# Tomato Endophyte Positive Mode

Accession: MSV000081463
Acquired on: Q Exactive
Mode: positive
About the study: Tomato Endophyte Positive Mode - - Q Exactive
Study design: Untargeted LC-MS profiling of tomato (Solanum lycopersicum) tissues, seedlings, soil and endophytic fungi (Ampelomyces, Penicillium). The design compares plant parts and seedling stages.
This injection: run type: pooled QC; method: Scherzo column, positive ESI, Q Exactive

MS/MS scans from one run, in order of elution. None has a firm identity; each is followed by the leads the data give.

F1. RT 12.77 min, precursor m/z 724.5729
strong (>30%): 262.253 [C18H32N+]
medium (5-30%): 79.055 [C6H7+] 81.070 [C6H9+] 93.070 [C7H9+] 94.065 [C6H8N+] 95.086 [C7H11+] 250.253 [C17H32N+] 280.263 [C18H34NO+] 544.509 [C36H66NO2+] 546.525 [C36H68NO2+]
weak (<5%): 91.054 [C7H7+] 96.081 [C6H10N+] 105.070 [C8H9+] 121.101 [C9H13+]
ID: Likely the lipid HexCer 36:3;O2 (C42H77NO8, [M+H]+). Estimated probability 0.73.

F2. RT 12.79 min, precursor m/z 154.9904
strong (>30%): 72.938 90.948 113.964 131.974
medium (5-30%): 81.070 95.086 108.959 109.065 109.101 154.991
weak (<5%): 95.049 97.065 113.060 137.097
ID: Reads as inorganic or metal-containing ion. Estimated probability 0.80.

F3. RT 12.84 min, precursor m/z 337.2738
strong (>30%): 81.070 [C6H9+] 95.086 [C7H11+] 109.101 [C8H13+] 291.195 337.273 [C21H37O3+ (precursor)]
medium (5-30%): 79.054 [C6H7+] 83.086 [C6H11+] 91.054 [C7H7+] 93.070 [C7H9+] 97.101 [C7H13+] 107.086 [C8H11+] 119.086 [C9H11+] 121.101 [C9H13+] 133.101 [C10H13+]
ID: Best ion formula, uncertain: C21H37O3+. Estimated probability 0.76.

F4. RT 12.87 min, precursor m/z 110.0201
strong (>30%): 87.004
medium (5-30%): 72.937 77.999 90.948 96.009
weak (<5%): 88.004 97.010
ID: Likely magnesium adduct ion: MgC2H4N3O+. Estimated probability 0.92.

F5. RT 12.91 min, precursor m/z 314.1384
strong (>30%): 239.094 [C15H13NO2+•] 254.118 [C16H16NO2+ (loss of C2H4O2)] 276.087 282.112 [C17H16NO3+ (loss of CH4O)] 314.138 [C18H20NO4+ (precursor)]
medium (5-30%): 212.071 [C13H10NO2+] 226.087 [C14H12NO2+ (loss of C4H8O2)]
weak (<5%): 200.071 [C12H10NO2+] 208.076 [C14H10NO+] 225.079 230.081 [C13H12NO3+ (loss of C5H8O)] 246.076 [C13H12NO4+ (loss of C5H8)] 258.075 267.090
ID: Best ion formula, uncertain: C18H20NO4+. This scan alone may not settle the call. Estimated probability 0.77.

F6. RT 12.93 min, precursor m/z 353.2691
strong (>30%): 79.055 [C6H7+] 81.070 [C6H9+] 93.070 [C7H9+] 95.086 [C7H11+] 107.086 [C8H11+] 109.101 [C8H13+] 121.101 [C9H13+] 135.117 [C10H15+] 261.221 [C18H29O+ (loss of C3H8O3)]
medium (5-30%): 123.117 [C9H15+] 131.086 [C10H11+] 149.133 [C11H17+] 243.211 [C18H27+] 353.266 [C21H37O4+ (precursor)]
ID: Tentatively the lipid MG 18:3 (C21H36O4, [M+H]+). Estimated probability 0.56.

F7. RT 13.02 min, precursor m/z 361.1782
strong (>30%): 361.179 [C19H30KO4+ (precursor)]
medium (5-30%): 129.018 [C5H5O4+] 135.081 [C9H11O+]
weak (<5%): 91.054 [C7H7+] 109.101 [C8H13+] 119.086 [C9H11+] 185.081 [C9H13O4+]
ID: Best ion formula, uncertain: C19H30KO4+. This ion alone may not settle the call. Estimated probability 0.53.

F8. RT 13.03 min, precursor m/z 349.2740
strong (>30%): 179.143 [C12H19O+] 349.274 [C22H37O3+ (precursor)]
medium (5-30%): 79.054 [C6H7+] 81.070 [C6H9+] 85.065 [C5H9O+] 93.070 [C7H9+] 95.086 [C7H11+] 105.070 [C8H9+] 107.086 [C8H11+] 109.065 [C7H9O+] 119.086 [C9H11+] 121.101 [C9H13+] 123.080 [C8H11O+]
weak (<5%): 87.081 [C5H11O+]
ID: Tentatively 12,15-Epoxy-13,14-dimethyleicosa-10,12,14-trienoic acid, CCCCCc1oc(C=CCCCCCCCCC(=O)O)c(C)c1C or a related isomer (C22H36O3, [M+H]+). Estimated probability 0.53.
Structure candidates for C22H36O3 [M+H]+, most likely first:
- 12,15-Epoxy-13,14-dimethyleicosa-10,12,14-trienoic acid, CCCCCc1oc(C=CCCCCCCCCC(=O)O)c(C)c1C 0.53
- none of these 0.47

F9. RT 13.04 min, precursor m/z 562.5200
strong (>30%): 262.253 [C18H32N+]
medium (5-30%): 79.054 [C6H7+] 81.070 [C6H9+] 91.054 [C7H7+] 93.070 [C7H9+] 94.065 [C6H8N+] 95.073 95.086 [C7H11+] 107.086 [C8H11+] 121.101 [C9H13+] 250.253 [C17H32N+] 280.263 [C18H34NO+] 544.510 [C36H66NO2+ (loss of H2O)]
weak (<5%): 82.065 [C5H8N+]
ID: Tentatively the lipid Cer 36:3;O2 (C36H67NO3, [M+H]+). Estimated probability 0.54.

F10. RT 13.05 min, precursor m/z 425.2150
strong (>30%): 425.216 [C20H34NaO8+ (precursor)]
medium (5-30%): 75.044 [C3H7O2+] 81.070 [C6H9+] 83.086 [C6H11+] 95.086 [C7H11+] 97.065 [C6H9O+] 107.086 [C8H11+] 109.102 [C8H13+] 123.042 [C5H8NaO2+] 180.990 181.084 [C8H14NaO3+] 237.110 [C11H18NaO4+] 268.183 [C19H24O+•] 365.193 [C18H30NaO6+ (loss of C2H4O2)]
ID: Best ion formula, uncertain: C20H34NaO8+. Estimated probability 0.56.

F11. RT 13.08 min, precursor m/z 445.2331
strong (>30%): 445.233 [C20H39NaO7P+ (precursor)]
medium (5-30%): 179.068 [C8H12NaO3+] 259.034 [C8H13NaO6P+] 315.096 [C12H21NaO6P+] 389.171 [C16H31NaO7P+ (loss of C4H8)]
weak (<5%): 177.029 [C4H11NaO4P+] 231.039 [C7H13NaO5P+] 287.102 [C11H21NaO5P+] 289.117 [C11H23NaO5P+] 333.107 [C12H23NaO7P+] 343.165 [C15H29NaO5P+] 371.161 [C16H29NaO6P+ (loss of C4H10O)]
ID: [M+Na]+ of C20H39O7P; best candidate, uncertain: dibutyl 2-dibutoxyphosphorylbutanedioate, CCCCOC(=O)CC(C(=O)OCCCC)P(=O)(OCCCC)OCCCC. Class: Organic phosphonic acids and derivatives. Estimated probability 0.54.
Structure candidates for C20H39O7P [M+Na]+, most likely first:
- dibutyl 2-dibutoxyphosphorylbutanedioate, CCCCOC(=O)CC(C(=O)OCCCC)P(=O)(OCCCC)OCCCC 0.54
- CC(C)COC(=O)CC(C(=O)OCC(C)C)P(=O)(OCC(C)C)OCC(C)C (in silico) 0.06
- none of these 0.40

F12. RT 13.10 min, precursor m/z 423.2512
strong (>30%): 152.995 [C3H6O5P+] 180.990 [C4H6O6P+]
medium (5-30%): 134.984 [C3H4O4P+] 162.979 [C4H4O5P+] 199.000 [C4H8O7P+] 237.053 [C8H14O6P+] 311.125 [C12H24O7P+]
weak (<5%): 293.114
ID: [M+H]+ of C20H39O7P; best candidate, uncertain: dibutyl 2-dibutoxyphosphorylbutanedioate, CCCCOC(=O)CC(C(=O)OCCCC)P(=O)(OCCCC)OCCCC. Class: Organic phosphonic acids and derivatives. Estimated probability 0.63.
Structure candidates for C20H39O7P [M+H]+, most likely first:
- dibutyl 2-dibutoxyphosphorylbutanedioate, CCCCOC(=O)CC(C(=O)OCCCC)P(=O)(OCCCC)OCCCC 0.63
- none of these 0.37

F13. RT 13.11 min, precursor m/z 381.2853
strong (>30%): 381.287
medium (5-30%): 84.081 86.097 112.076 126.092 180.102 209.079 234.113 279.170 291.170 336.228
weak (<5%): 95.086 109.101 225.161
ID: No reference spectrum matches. No confident formula. Losses from the precursor: C2H7N to 336.228. Fragments with one fitting formula: 126.092 C7H12NO+, 112.076 C6H10NO+, 109.101 C8H13+, 95.086 C7H11+, 86.097 C5H12N+, 84.081 C5H10N+. Possible markers: 86.097 (leucine or isoleucine immonium), 84.081 (lysine or pipecolate immonium).

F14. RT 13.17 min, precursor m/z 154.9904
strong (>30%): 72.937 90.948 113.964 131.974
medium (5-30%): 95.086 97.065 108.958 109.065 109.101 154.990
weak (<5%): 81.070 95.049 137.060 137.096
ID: Reads as inorganic or metal-containing ion. Estimated probability 0.80.

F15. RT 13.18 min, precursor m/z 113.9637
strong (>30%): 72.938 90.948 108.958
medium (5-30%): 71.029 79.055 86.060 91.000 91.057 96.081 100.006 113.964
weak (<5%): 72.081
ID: Likely iron adduct ion: FeC2H4NO+. Estimated probability 0.97.

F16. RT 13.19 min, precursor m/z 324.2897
strong (>30%): 81.070 [C6H9+] 95.086 [C7H11+] 109.101 [C8H13+] 306.279 [C20H36NO+ (loss of H2O)] 324.290 [C20H38NO2+ (precursor)]
medium (5-30%): 79.054 [C6H7+] 83.086 [C6H11+] 91.054 [C7H7+] 93.070 [C7H9+] 107.086 [C8H11+] 121.101 [C9H13+] 123.117 [C9H15+] 245.227 [C18H29+ (loss of C2H9NO2)] 307.263 [C20H35O2+ (loss of NH3)]
ID: Likely formula C20H37NO2 ([M+H]+, ion C20H38NO2+). Estimated probability 0.97.

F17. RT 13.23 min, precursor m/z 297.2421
strong (>30%): 79.055 [C6H7+] 81.070 [C6H9+] 83.086 [C6H11+] 91.058 93.070 [C7H9+] 95.086 [C7H11+] 107.086 [C8H11+] 109.101 [C8H13+] 121.101 [C9H13+] 135.117 [C10H15+] 149.132 [C11H17+] 233.227 [C17H29+ (loss of CH2O2 + H2O)] 267.000 283.030
ID: Ion formula C18H33O3+; adduct and structure open. Estimated probability 1.00.

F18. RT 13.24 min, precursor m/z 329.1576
strong (>30%): 329.158 [C14H26NaO7+ (precursor)]
medium (5-30%): 81.070 [C6H9+] 96.995 123.042 [C5H8NaO2+] 137.057 [C6H10NaO2+] 138.065 181.084 [C8H14NaO3+] 183.063 [C7H12NaO4+] 197.079 [C8H14NaO4+] 241.106 [C10H18NaO5+ (loss of C4H8O2)] 255.121 [C11H20NaO5+ (loss of C3H6O2)]
weak (<5%): 83.086 [C6H11+] 95.047 [C4H8NaO+] 269.100 [C11H18NaO6+ (loss of C3H8O)]
ID: Likely formula C14H26O7 ([M+Na]+, ion C14H26NaO7+). This scan alone may not settle the call. Estimated probability 0.77.

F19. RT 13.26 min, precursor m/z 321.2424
strong (>30%): 81.070 [C6H9+] 93.070 [C7H9+] 107.086 [C8H11+] 257.190 [C18H25O+ (loss of C2H8O2)] 275.201 [C18H27O2+ (loss of C2H6O)] 321.242 [C20H33O3+ (precursor)]
medium (5-30%): 79.055 [C6H7+] 91.054 [C7H7+] 95.049 [C6H7O+] 95.086 [C7H11+] 105.070 [C8H9+] 119.086 [C9H11+] 133.101 [C10H13+] 145.101 [C11H13+]
ID: Tentatively the lipid FA 18:4;O ethyl ester (C20H32O3, [M+H]+). Estimated probability 0.69.

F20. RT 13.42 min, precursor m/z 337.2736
strong (>30%): 81.070 [C6H9+] 95.086 [C7H11+] 337.274 [C21H37O3+ (precursor)]
medium (5-30%): 79.054 [C6H7+] 83.086 [C6H11+] 91.054 [C7H7+] 93.070 [C7H9+] 97.101 [C7H13+] 107.086 [C8H11+] 109.101 [C8H13+] 119.086 [C9H11+] 121.101 [C9H13+] 123.117 [C9H15+] 133.101 [C10H13+]
ID: Tentatively the lipid MG 18:2 (C21H38O4, [M+H-H2O]+). Estimated probability 0.58.

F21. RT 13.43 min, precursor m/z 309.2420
strong (>30%): 71.086 [C5H11+] 79.055 [C6H7+] 81.070 [C6H9+] 93.070 [C7H9+] 95.086 [C7H11+] 99.081 [C6H11O+] 107.086 [C8H11+] 121.101 [C9H13+] 135.117 [C10H15+] 179.143 [C12H19O+] 277.216 [C18H29O2+ (loss of CH4O)]
medium (5-30%): 91.054 [C7H7+] 109.101 [C8H13+] 151.112 [C10H15O+]
ID: Tentatively the lipid FA 18:3;O methyl ester (C19H32O3, [M+H]+). Estimated probability 0.64.

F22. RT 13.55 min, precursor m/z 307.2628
strong (>30%): 81.070 [C6H9+] 95.086 [C7H11+] 109.101 [C8H13+]
medium (5-30%): 79.054 [C6H7+] 93.070 [C7H9+] 107.086 [C8H11+] 121.101 [C9H13+] 123.117 [C9H15+] 135.117 [C10H15+] 137.133 [C10H17+] 173.133 243.211 [C18H27+ (loss of C2H8O2)] 261.221 [C18H29O+ (loss of C2H6O)] 307.261 [C20H35O2+ (precursor)]
ID: Likely formula C20H34O2 ([M+H]+, ion C20H35O2+). Class: Fatty Acyls. Estimated probability 0.97.

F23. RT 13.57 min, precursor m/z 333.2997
strong (>30%): 71.086 [C5H11+] 89.060 151.097 [C6H15O4+]
medium (5-30%): 85.101 [C6H13+] 91.054 [C7H7+] 95.086 [C7H11+] 107.071 [C4H11O3+] 109.102 [C8H13+] 119.086 [C9H11+] 123.081 [C8H11O+] 133.086
weak (<5%): 107.086 121.101 123.117
ID: Tentatively 2-[2-(2-tridecoxyethoxy)ethoxy]ethanol, CCCCCCCCCCCCCOCCOCCOCCO or a related isomer (C19H40O4, [M+H]+). Class: Organooxygen compounds. Estimated probability 0.58.
Structure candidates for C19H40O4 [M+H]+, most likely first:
- 2-[2-(2-tridecoxyethoxy)ethoxy]ethanol, CCCCCCCCCCCCCOCCOCCOCCO 0.58
- 2-[2-[2-(11-methyldodecoxy)ethoxy]ethoxy]ethanol, CC(C)CCCCCCCCCCOCCOCCOCCO 0.04
- none of these 0.38

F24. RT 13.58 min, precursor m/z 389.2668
strong (>30%): 291.157 [C15H24NaO4+ (loss of C7H14)] 320.196 389.266 [C22H38NaO4+ (precursor)]
medium (5-30%): 275.162 [C15H24NaO3+]
weak (<5%): 81.070 95.086 109.101 123.080 [C8H11O+] 305.172
ID: Likely formula C22H38O4 ([M+Na]+, ion C22H38NaO4+). Estimated probability 0.83.

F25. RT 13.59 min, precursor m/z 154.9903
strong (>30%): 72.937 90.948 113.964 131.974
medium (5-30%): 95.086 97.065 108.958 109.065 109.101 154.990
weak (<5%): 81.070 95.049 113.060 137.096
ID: Reads as inorganic or metal-containing ion. Estimated probability 0.80.

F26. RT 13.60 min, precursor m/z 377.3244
strong (>30%): 71.086 [C5H11+] 81.070 [C6H9+] 83.086 [C6H11+] 89.060 95.086 [C7H11+] 109.101 [C8H13+] 123.081 [C8H11O+] 133.086 179.143 [C12H19O+] 195.123 [C8H19O5+] 251.179 252.188
medium (5-30%): 183.117 253.195
ID: Likely formula C21H44O5 ([M+H]+, ion C21H45O5+). This scan alone may not settle the call. Estimated probability 0.73.
Structure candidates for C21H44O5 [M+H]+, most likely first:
- 2-[2-[2-(2-tridecoxyethoxy)ethoxy]ethoxy]ethanol, CCCCCCCCCCCCCOCCOCCOCCOCCO 0.43
- none of these 0.57

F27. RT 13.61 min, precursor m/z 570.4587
strong (>30%): 89.060 [C4H9O2+] 133.086 [C6H13O3+]
medium (5-30%): 71.086 [C5H11+] 73.065 [C4H9O+] 85.101 [C6H13+] 87.044 [C4H7O2+] 117.091 [C6H13O2+] 177.113 [C8H17O4+] 371.229 [C16H35O9+] 447.347 553.432 [C29H61O9+ (loss of NH3)]
weak (<5%): 97.101 [C7H13+] 107.070 [C4H11O3+] 271.264 [C17H35O2+]
ID: Tentatively CCCCCCCCCCCCCOCCOCCOCCOCCOCCOCCOCCOCCO or a related isomer (C29H60O9, [M+NH4]+). Class: Organooxygen compounds. Estimated probability 0.52.
Structure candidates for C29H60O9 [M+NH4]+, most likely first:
- CCCCCCCCCCCCCOCCOCCOCCOCCOCCOCCOCCOCCO 0.41
- CC(C)CCCCCCCCCCOCCOCCOCCOCCOCCOCCOCCOCCO 0.10
- none of these 0.49

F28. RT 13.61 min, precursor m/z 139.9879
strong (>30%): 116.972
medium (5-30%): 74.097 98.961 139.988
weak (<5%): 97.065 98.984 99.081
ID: Reads as inorganic or metal-containing ion. Estimated probability 0.80.

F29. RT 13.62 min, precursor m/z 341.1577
strong (>30%): 341.158 [C15H26NaO7+ (precursor)]
medium (5-30%): 81.070 [C6H9+] 95.086 [C7H11+] 97.065 [C6H9O+] 109.065 [C7H9O+] 109.102 [C8H13+] 123.042 [C5H8NaO2+] 123.081 [C8H11O+] 181.084 [C8H14NaO3+] 183.063 [C7H12NaO4+] 197.079 [C8H14NaO4+] 209.079 [C9H14NaO4+] 253.141 [C12H22NaO4+ (loss of C3H4O3)]
weak (<5%): 235.131 [C12H20NaO3+]
ID: Best ion formula, uncertain: C15H26NaO7+. Estimated probability 0.60.
